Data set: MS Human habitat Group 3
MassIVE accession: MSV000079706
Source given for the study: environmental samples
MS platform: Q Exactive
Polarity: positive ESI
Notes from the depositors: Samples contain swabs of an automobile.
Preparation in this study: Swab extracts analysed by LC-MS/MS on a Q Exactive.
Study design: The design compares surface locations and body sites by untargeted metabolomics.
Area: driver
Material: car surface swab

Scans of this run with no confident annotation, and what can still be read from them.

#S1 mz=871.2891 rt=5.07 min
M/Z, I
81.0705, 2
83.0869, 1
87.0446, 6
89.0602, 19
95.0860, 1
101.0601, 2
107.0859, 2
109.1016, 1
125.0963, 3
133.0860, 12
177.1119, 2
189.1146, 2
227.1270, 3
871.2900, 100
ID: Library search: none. No confident formula. Low-mass fragments fit 125.0963 C8H13O+, 109.1016 C8H13+, 107.0859 C8H11+, 101.0601 C5H9O2+, 95.0860 C7H11+, 89.0602 C4H9O2+, 87.0446 C4H7O2+, 81.0705 C6H9+. Possible markers: 89.0602 (polyethylene glycol unit).

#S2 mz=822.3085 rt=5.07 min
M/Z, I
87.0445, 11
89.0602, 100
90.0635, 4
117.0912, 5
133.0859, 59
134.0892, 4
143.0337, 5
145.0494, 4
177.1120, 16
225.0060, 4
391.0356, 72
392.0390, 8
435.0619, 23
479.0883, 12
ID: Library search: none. No confident formula. Low-mass fragments fit 89.0602 C4H9O2+, 87.0445 C4H7O2+. Possible markers: 89.0602 (polyethylene glycol unit).

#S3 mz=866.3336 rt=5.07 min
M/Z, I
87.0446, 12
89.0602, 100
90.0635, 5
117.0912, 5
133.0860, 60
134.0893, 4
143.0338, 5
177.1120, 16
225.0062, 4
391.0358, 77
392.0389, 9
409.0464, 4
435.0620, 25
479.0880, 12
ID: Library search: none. No confident formula. Low-mass fragments fit 117.0912 C6H13O2+, 89.0602 C4H9O2+, 87.0446 C4H7O2+. Possible markers: 89.0602 (polyethylene glycol unit).

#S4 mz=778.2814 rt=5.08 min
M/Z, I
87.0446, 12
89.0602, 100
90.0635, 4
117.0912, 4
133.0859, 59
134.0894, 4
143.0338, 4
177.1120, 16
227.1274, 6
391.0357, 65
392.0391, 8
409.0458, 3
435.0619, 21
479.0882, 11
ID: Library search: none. No confident formula. Low-mass fragments fit 89.0602 C4H9O2+, 87.0446 C4H7O2+. Possible markers: 89.0602 (polyethylene glycol unit).

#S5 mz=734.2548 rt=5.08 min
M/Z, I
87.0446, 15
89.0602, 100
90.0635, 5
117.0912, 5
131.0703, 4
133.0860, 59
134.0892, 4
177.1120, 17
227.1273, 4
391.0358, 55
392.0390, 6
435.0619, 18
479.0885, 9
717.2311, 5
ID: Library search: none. Candidate ion formulas, none certain: C28H50NO17P2+ (93% of fragment height). Low-mass fragments fit 89.0602 C4H9O2+, 87.0446 C4H7O2+. Possible markers: 89.0602 (polyethylene glycol unit).

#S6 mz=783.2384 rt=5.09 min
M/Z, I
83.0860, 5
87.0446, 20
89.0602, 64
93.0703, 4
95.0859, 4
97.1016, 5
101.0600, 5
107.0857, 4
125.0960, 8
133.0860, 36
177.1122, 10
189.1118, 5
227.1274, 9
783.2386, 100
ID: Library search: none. No confident formula. Low-mass fragments fit 107.0857 C8H11+, 101.0600 C5H9O2+, 97.1016 C7H13+, 95.0859 C7H11+, 93.0703 C7H9+, 89.0602 C4H9O2+, 87.0446 C4H7O2+, 83.0860 C6H11+. Possible markers: 89.0602 (polyethylene glycol unit).

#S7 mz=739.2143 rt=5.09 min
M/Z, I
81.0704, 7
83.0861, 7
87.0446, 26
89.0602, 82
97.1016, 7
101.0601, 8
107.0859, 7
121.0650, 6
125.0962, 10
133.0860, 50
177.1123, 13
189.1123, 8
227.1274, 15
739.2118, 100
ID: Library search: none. Candidate ion formulas, none certain: C26H43O24+ (93% of fragment height). The first would be C26H42O24 as [M+H]+. Assuming C26H43O24+: fragment formulas: 227.1274 C12H19O4+, 189.1123 C9H17O4+, 177.1123 C8H17O4+, 125.0962 C8H13O+, 121.0650 C8H9O+, 107.0859 C8H11+, 101.0601 C5H9O2+, 97.1016 C7H13+, 89.0602 C4H9O2+, 87.0446 C4H7O2+, 83.0861 C6H11+, 81.0704 C6H9+.

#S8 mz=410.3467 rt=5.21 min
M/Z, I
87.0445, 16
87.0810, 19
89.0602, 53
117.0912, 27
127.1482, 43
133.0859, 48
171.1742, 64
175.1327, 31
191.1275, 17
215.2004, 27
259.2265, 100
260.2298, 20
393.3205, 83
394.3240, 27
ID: C21H48NO6+; most likely C21H44O6 as [M+NH4]+. No structure assigned. Class: Organooxygen compounds.
Annotated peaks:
393.3205 = C21H45O6+ loss of NH3
215.2004 = C13H27O2+
191.1275 = C9H19O4+
175.1327 = C9H19O3+
171.1742 = C11H23O+
127.1482 = C9H19+
117.0912 = C6H13O2+
87.0810 = C5H11O+
87.0445 = C4H7O2+

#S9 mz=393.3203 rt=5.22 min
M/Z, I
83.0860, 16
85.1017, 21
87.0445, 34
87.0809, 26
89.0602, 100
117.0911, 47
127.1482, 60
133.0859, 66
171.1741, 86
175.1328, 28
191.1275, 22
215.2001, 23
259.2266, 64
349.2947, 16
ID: Best ion formula, uncertain: C21H45O6+.
Annotated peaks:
349.2947 = C19H41O5+ loss of C2H4O
259.2266 = C15H31O3+
215.2001 = C13H27O2+
191.1275 = C9H19O4+
175.1328 = C9H19O3+
171.1741 = C11H23O+
127.1482 = C9H19+
117.0911 = C6H13O2+
87.0809 = C5H11O+
87.0445 = C4H7O2+
85.1017 = C6H13+
83.0860 = C6H11+

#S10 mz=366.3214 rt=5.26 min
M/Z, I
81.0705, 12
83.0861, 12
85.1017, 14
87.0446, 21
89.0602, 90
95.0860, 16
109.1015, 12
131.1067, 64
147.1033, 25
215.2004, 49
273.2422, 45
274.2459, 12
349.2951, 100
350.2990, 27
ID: Best ion formula, uncertain: C19H44NO5+.
Annotated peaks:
349.2951 = C19H41O5+ loss of NH3
273.2422 = C16H33O3+ loss of C3H11NO2
131.1067 = C7H15O2+
109.1015 = C8H13+
95.0860 = C7H11+
87.0446 = C4H7O2+
85.1017 = C6H13+
83.0861 = C6H11+
81.0705 = C6H9+

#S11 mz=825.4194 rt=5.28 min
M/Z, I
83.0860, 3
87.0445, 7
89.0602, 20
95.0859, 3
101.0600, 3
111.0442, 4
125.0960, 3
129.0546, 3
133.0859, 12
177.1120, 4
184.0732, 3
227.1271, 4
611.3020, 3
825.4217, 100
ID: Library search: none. No confident formula. Low-mass fragments fit 111.0442 C6H7O2+, 101.0600 C5H9O2+, 95.0859 C7H11+, 89.0602 C4H9O2+, 87.0445 C4H7O2+, 83.0860 C6H11+. Possible markers: 89.0602 (polyethylene glycol unit).

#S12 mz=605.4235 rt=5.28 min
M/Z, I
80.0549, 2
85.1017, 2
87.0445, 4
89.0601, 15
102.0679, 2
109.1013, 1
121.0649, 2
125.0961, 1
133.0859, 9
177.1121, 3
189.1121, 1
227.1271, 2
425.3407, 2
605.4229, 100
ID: Best ion formula, uncertain: C30H62NaO10+. Another ion of the same compound would help confirm this.
Annotated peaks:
605.4229 = C30H62NaO10+ (precursor)
227.1271 = C12H19O4+
189.1121 = C9H17O4+
177.1121 = C8H17O4+
125.0961 = C8H13O+
121.0649 = C8H9O+
109.1013 = C8H13+
89.0601 = C4H9O2+
87.0445 = C4H7O2+
85.1017 = C6H13+

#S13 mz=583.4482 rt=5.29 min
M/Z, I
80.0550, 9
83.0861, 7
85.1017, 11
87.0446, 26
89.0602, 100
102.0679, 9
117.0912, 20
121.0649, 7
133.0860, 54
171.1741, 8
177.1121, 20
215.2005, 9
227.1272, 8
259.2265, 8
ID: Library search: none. No confident formula. Low-mass fragments fit 117.0912 C6H13O2+, 89.0602 C4H9O2+, 87.0446 C4H7O2+, 85.1017 C6H13+, 83.0861 C6H11+. Possible markers: 89.0602 (polyethylene glycol unit).

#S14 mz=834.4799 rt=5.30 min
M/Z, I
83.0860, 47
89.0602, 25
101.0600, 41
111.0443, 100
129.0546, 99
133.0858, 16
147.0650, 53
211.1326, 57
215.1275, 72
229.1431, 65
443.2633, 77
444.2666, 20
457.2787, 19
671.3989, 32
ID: Best ion formula, uncertain: C41H72NO16+.
Annotated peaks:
671.3989 = C35H59O12+
457.2787 = C24H41O8+
443.2633 = C23H39O8+
229.1431 = C12H21O4+
215.1275 = C11H19O4+
211.1326 = C12H19O3+
147.0650 = C6H11O4+
129.0546 = C6H9O3+
111.0443 = C6H7O2+
101.0600 = C5H9O2+
89.0602 = C4H9O2+
83.0860 = C6H11+

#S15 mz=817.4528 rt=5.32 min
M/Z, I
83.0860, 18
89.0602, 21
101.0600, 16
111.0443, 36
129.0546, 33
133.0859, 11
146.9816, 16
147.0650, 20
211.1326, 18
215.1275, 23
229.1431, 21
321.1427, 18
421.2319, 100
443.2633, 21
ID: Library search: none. No confident formula. Low-mass fragments fit 111.0443 C6H7O2+, 101.0600 C5H9O2+, 89.0602 C4H9O2+, 83.0860 C6H11+. Possible markers: 89.0602 (polyethylene glycol unit).
